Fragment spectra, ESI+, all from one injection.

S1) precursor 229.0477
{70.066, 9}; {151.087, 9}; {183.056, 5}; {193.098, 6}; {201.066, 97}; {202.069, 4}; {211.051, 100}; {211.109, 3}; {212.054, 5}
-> Tentative composition C11H10NaO4+. Another ion of the same compound would help confirm this. Eluted at 9.5 min.

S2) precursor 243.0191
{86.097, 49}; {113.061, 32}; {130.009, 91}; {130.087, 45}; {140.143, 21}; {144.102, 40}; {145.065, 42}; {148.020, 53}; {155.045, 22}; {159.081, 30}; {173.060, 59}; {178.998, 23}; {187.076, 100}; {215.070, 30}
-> Small ions: 155.045 C6H7N2O3+. Eluted at 9.5 min.

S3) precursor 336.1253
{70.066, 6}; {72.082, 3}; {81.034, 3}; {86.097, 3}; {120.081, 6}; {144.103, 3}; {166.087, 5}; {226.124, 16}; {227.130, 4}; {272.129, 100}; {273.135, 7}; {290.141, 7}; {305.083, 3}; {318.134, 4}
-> Tentative formulas, best first: C17H22NO4S+ (score 0.30, explains 70%). Small ions: 120.081 C8H10N+, 70.066 C4H8N+. Eluted at 9.6 min.

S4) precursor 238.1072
{109.029, 16} C6H5O2+; {125.024, 16} C6H5O3+; {135.045, 69} C8H7O2+; {142.050, 27} C6H8NO3+ (C6H8O lost); {152.071, 15} C8H10NO2+ (C4H6O2 lost); {164.071, 16} C9H10NO2+ (C3H6O2 lost); {192.066, 33} C10H10NO3+ (C2H6O lost); {192.102, 66}; {192.138, 35}; {197.130, 28}; {220.061, 19}; {220.097, 45} C12H14NO3+ (H2O lost); {220.134, 70}; {238.108, 100} C12H16NO4+ precursor
-> Tentative composition C12H16NO4+. Confidence 0.86. Eluted at 9.6 min.

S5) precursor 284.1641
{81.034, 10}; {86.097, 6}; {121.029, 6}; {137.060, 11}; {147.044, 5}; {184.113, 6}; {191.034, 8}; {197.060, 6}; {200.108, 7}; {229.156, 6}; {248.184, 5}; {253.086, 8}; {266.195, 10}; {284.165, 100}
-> Small ions: 86.097 C5H12N+, 81.034 C5H5O+. Eluted at 9.6 min.

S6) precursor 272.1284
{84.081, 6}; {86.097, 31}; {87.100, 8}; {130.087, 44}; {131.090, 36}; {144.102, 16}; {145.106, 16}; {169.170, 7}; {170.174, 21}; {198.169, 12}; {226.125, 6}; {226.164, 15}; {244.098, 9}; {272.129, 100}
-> Tentative composition C16H18NO3+. Another ion of the same compound would help confirm this. Eluted at 9.6 min.

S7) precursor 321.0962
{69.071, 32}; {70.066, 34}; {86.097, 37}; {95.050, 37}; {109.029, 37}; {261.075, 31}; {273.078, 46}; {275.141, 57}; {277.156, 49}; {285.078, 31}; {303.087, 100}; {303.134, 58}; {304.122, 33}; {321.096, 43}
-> Losses from the precursor: H2O to 303.087, 2 H2O to 285.078. Small ions: 109.029 C6H5O2+, 95.050 C6H7O+, 86.097 C5H12N+, 70.066 C4H8N+. Eluted at 9.6 min.

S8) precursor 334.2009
{70.066, 1} C4H8N+; {81.034, 1} C5H5O+; {84.081, 1} C5H10N+; {86.097, 1} C5H12N+; {140.144, 16} C9H18N+; {141.147, 12}; {192.139, 2} C12H18NO+; {222.150, 6} C13H20NO2+; {288.126, 2}; {306.113, 2}; {316.120, 1}; {316.192, 4} C19H26NO3+ (H2O lost); {316.229, 1}; {334.202, 100} C19H28NO4+ precursor
-> Tentative composition C19H28NO4+. Confidence 0.82. Eluted at 9.6 min.

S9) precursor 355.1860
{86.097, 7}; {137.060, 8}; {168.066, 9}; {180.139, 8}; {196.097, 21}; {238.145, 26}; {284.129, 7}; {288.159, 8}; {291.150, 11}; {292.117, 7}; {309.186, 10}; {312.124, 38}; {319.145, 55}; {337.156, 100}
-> Tentative composition C17H27N2O6+. Much of the strong signal is not assigned to this ion. Eluted at 9.6 min.

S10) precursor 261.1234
{70.066, 35} C4H8N+; {86.097, 21} C5H12N+; {107.050, 6} C7H7O+; {120.081, 24} C8H10N+; {136.076, 33} C8H10NO+; {191.070, 6} C11H11O3+ (C3H6N2 lost); {197.130, 7}; {201.104, 27} C12H13N2O+ (C2H4O2 lost); {202.086, 7}; {215.072, 6} C13H11O3+ (CH6N2 lost); {215.117, 8}; {233.128, 11}; {243.109, 8}; {261.124, 100} C14H17N2O3+ precursor
-> Likely cyclo(tyrosyl-prolyl), O=C1NC(Cc2ccc(O)cc2)C(=O)N2CCCC12 or a close isomer (C14H16N2O3, [M+H]+). Likely class: Carboxylic acids and derivatives. Confidence 0.80. Eluted at 9.6 min.
Possible structures for C14H16N2O3 [M+H]+ (probability): cyclo(tyrosyl-prolyl), O=C1NC(Cc2ccc(O)cc2)C(=O)N2CCCC12 (0.80); O=C1NC2CCCN(C2=O)C1Cc1ccc(O)cc1 (0.05); something else (0.15)

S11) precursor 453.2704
{70.066, 72} C4H8N+; {72.081, 3}; {81.034, 3}; {86.097, 26} C5H12N+; {116.071, 16} C5H10NO2+; {120.081, 4}; {126.055, 3}; {183.150, 3}; {197.129, 16} C10H17N2O2+; {227.081, 4}; {229.156, 100} C11H21N2O3+; {274.143, 3}; {310.118, 9}; {393.145, 7}
-> Likely formula C22H36N4O6 ([M+H]+, ion C22H37N4O6+). Confidence 0.83. Eluted at 9.6 min.

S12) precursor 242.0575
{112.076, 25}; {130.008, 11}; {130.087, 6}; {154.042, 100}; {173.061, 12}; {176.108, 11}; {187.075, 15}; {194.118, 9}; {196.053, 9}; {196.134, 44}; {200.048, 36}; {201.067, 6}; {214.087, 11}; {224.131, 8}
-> Losses from the precursor: C2H2O to 200.048. Small ions: 130.087 C6H12NO2+, 112.076 C6H10NO+. Eluted at 9.6 min.

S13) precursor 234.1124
{105.070, 12} C8H9+; {108.045, 16} C6H6NO+; {120.081, 10} C8H10N+; {125.024, 17} C6H5O3+; {140.107, 10}; {178.050, 13} C9H8NO3+ (C4H8 lost); {188.071, 8} C11H10NO2+ (C2H6O lost); {188.108, 8} C12H14NO+ (CH2O2 lost); {192.102, 9} C11H14NO2+ (C2H2O lost); {216.103, 21} C13H14NO2+ (H2O lost); {216.123, 19}; {216.160, 17}; {217.050, 30}; {234.113, 100} C13H16NO3+ precursor
-> Ion formula C13H16NO3+; adduct and structure open. Confidence 0.98. Eluted at 9.6 min.

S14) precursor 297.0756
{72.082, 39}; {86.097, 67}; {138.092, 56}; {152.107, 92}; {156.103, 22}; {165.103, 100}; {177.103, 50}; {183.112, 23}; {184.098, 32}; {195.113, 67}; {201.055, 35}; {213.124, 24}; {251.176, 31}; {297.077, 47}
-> Small ions: 165.103 C9H13N2O+, 152.107 C9H14NO+, 138.092 C8H12NO+, 86.097 C5H12N+, 72.082 C4H10N+. Eluted at 9.6 min.

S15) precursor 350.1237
{86.097, 53} C5H12N+; {177.055, 97} C10H9O3+; {178.088, 34} C10H12NO2+; {188.107, 35} C12H14NO+; {192.066, 43} C10H10NO3+; {200.107, 82} C13H14NO+; {238.107, 66}; {252.122, 43}; {292.204, 100}; {296.128, 35}; {301.144, 37}; {314.141, 43}; {332.151, 41}; {345.134, 51}
-> Tentative composition C17H20NO7+. This scan alone may not settle the call. Confidence 0.68. Eluted at 9.6 min.

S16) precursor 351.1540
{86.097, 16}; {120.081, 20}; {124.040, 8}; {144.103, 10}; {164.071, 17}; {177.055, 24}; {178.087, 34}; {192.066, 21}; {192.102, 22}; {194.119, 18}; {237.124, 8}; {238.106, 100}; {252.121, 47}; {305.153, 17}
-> Small ions: 144.103 C7H14NO2+, 124.040 C6H6NO2+, 120.081 C8H10N+, 86.097 C5H12N+. Eluted at 9.6 min.

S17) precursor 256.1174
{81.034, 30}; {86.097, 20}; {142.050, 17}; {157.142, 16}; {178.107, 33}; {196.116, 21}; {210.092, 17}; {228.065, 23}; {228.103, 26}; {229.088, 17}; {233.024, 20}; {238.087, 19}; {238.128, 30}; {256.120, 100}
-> Tentative composition C12H18NO5+. Another ion of the same compound would help confirm this. Eluted at 9.6 min.

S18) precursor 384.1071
{70.066, 35} C4H8N+; {72.082, 14} C4H10N+; {84.045, 16} C4H6NO+; {86.097, 37}; {254.082, 100} C15H12NO3+; {292.098, 81} C18H14NO3+ (C2H4O4 lost); {306.170, 17}; {310.108, 26} C18H16NO4+ (C2H2O3 lost); {320.092, 14}; {338.100, 37}; {338.208, 51}; {356.114, 20} C19H18NO6+ (CO lost); {366.143, 16}; {366.201, 23}
-> Tentative composition C20H18NO7+. This scan alone may not settle the call. Confidence 0.77. Eluted at 9.6 min.

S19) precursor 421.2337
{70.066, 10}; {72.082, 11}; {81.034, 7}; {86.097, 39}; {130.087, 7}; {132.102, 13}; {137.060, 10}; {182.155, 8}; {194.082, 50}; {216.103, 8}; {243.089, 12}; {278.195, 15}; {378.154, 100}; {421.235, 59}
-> Small ions: 137.060 C8H9O2+, 132.102 C6H14NO2+, 130.087 C6H12NO2+, 86.097 C5H12N+, 81.034 C5H5O+, 72.082 C4H10N+, 70.066 C4H8N+. Eluted at 9.6 min.

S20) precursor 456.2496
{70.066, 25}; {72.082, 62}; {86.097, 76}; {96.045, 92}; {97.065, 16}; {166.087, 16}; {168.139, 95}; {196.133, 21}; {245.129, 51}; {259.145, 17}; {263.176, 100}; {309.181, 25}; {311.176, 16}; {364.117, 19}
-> Tentative formulas, best first: C25H34N3O5+ (score 0.18, explains 86%). Small ions: 168.139 C10H18NO+, 97.065 C6H9O+, 96.045 C5H6NO+, 86.097 C5H12N+, 72.082 C4H10N+, 70.066 C4H8N+. Eluted at 9.6 min.

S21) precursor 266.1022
{86.097, 25} C5H12N+; {153.053, 38}; {178.123, 15} C11H16NO+ (C2O4 lost); {192.121, 22}; {194.081, 15} C10H12NO3+ (C3H4O2 lost); {202.087, 47} C12H12NO2+ (CH2O2 + H2O lost); {220.097, 50}; {220.134, 39}; {224.128, 16}; {230.082, 100} C13H12NO3+ (2 H2O lost); {238.146, 15}; {248.092, 100} C13H14NO4+ (H2O lost); {248.128, 29}; {266.104, 66} C13H16NO5+ precursor
-> Likely formula C13H15NO5 ([M+H]+, ion C13H16NO5+). Confidence 0.86. Eluted at 9.6 min.

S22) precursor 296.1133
{72.081, 33} C4H10N+; {81.034, 43} C5H5O+; {86.097, 100} C5H12N+; {138.092, 38} C8H12NO+; {152.108, 48} C9H14NO+; {165.019, 49} C8H5O4+; {165.103, 33}; {201.055, 41} C12H9O3+ (C2H9NO3 lost); {232.096, 36}; {250.108, 50} C13H16NO4+ (CH2O2 lost); {268.097, 80}; {278.104, 35} C14H16NO5+ (H2O lost); {278.140, 46}; {278.177, 69}
-> Tentative composition C14H18NO6+. This scan alone may not settle the call. Confidence 0.82. Eluted at 9.6 min.

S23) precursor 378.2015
{70.066, 12} C4H8N+; {72.081, 6} C4H10N+; {81.034, 5} C5H5O+; {86.097, 100} C5H12N+; {120.081, 19} C8H10N+; {166.087, 12} C9H12NO2+; {186.112, 5}; {204.066, 11} C11H10NO3+; {233.128, 7}; {243.088, 33}; {244.094, 4}; {258.115, 4}; {288.117, 7}; {334.104, 4}
-> Likely formula C19H27N3O5 ([M+H]+, ion C19H28N3O5+). Confidence 0.89. Eluted at 9.6 min.

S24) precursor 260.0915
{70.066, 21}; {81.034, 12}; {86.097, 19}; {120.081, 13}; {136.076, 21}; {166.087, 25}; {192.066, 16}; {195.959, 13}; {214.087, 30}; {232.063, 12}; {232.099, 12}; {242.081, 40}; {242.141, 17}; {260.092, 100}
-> Ion formula C14H14NO4+; adduct and structure open. Eluted at 9.6 min.

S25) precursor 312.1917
{81.034, 17} C5H5O+; {86.097, 52} C5H12N+; {97.029, 26} C5H5O2+; {130.050, 11} C5H8NO3+; {130.087, 100} C6H12NO2+; {142.051, 12} C6H8NO3+; {151.040, 14} C8H7O3+; {154.087, 25} C8H12NO2+; {169.170, 29} C10H21N2+; {197.166, 20} C11H21N2O+; {225.160, 36} C12H21N2O2+ (C3H5NO2 lost); {226.071, 46}; {253.157, 20} C13H21N2O3+ (C2H5NO lost); {271.167, 28} C13H23N2O4+ (C2H3N lost)
-> Tentative composition C15H26N3O4+. Another ion of the same compound would help confirm this. Confidence 0.81. Eluted at 9.6 min.

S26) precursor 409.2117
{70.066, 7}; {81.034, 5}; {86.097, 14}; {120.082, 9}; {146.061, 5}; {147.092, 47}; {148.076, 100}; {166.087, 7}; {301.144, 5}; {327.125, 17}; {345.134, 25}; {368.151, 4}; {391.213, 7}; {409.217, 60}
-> Tentative formulas, best first: C24H29N2O4+ (score 0.78, explains 69%). If right, neutral C24H28N2O4, [M+H]+. Assuming C24H29N2O4+: fragments: 301.144 C18H21O4+, 166.087 C9H12NO2+, 148.076 C9H10NO+, 147.092 C9H11N2+, 146.061 C9H8NO+, 120.082 C8H10N+, 86.097 C5H12N+, 81.034 C5H5O+, 70.066 C4H8N+. Eluted at 9.6 min.

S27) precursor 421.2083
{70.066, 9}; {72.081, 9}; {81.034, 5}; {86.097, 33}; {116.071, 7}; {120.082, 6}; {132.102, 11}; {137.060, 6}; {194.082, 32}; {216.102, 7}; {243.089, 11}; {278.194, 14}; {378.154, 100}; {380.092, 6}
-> Tentative formulas, best first: C20H29N4O6+ (score 0.13, explains 87%). Small ions: 132.102 C6H14NO2+, 120.082 C8H10N+, 116.071 C5H10NO2+, 86.097 C5H12N+, 81.034 C5H5O+, 72.081 C4H10N+, 70.066 C4H8N+. Eluted at 9.6 min.

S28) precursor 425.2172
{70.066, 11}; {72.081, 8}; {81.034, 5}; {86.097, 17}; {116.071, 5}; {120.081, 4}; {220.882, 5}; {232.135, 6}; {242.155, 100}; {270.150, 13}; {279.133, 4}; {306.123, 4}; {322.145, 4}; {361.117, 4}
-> Small ions: 86.097 C5H12N+, 81.034 C5H5O+, 72.081 C4H10N+, 70.066 C4H8N+. Eluted at 9.6 min.

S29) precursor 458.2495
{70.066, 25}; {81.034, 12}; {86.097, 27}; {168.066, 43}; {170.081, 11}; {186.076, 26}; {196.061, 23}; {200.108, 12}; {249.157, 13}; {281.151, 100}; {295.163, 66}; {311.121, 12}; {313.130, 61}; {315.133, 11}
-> Small ions: 168.066 C8H10NO3+, 86.097 C5H12N+, 81.034 C5H5O+, 70.066 C4H8N+. Eluted at 9.6 min.

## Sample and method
Source given for the study: cereal vinegar sediment (food)
Instrument: Q Exactive HF-X
Method: positive mode, HSS T3, Q Exactive HF-X
Extract: 80% methanol
Material: cereal vinegar sediment
Dataset: LC-MS raw data for cereal vinegar sediments
Repository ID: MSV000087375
